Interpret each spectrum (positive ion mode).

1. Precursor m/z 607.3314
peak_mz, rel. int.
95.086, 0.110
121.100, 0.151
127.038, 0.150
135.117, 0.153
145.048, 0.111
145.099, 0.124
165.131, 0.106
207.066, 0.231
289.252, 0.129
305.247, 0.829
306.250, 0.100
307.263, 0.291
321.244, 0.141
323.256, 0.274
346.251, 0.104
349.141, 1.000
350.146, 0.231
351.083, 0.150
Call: Fragments with one fitting formula: 135.117 C10H15+, 95.086 C7H11+. Eluted at 3.8 min.

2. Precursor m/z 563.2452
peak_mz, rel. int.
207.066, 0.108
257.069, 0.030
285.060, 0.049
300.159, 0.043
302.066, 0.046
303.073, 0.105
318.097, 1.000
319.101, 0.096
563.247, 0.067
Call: Ion formula probably C27H40NaO11+. Another ion of the same compound would help confirm this. Eluted at 4.0 min.

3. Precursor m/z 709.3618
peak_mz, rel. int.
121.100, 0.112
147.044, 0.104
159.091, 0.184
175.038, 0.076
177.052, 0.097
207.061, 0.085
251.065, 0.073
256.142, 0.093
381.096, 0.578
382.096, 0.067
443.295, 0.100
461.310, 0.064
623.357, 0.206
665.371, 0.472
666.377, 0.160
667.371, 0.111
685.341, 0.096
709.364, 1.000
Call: Precursor loses CO2 to 665.371. Fragments with one fitting formula: 159.091 C10H11N2+. Possible markers: 159.091 (tryptophan immonium). Eluted at 4.0 min.

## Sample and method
Species: Citrus sinensis
Instrument: maXis 4G
Preparation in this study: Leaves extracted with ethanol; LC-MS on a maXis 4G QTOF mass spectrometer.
Extract: ethanol
Material: leaf
Method: maXis 4G LC-MS
Project: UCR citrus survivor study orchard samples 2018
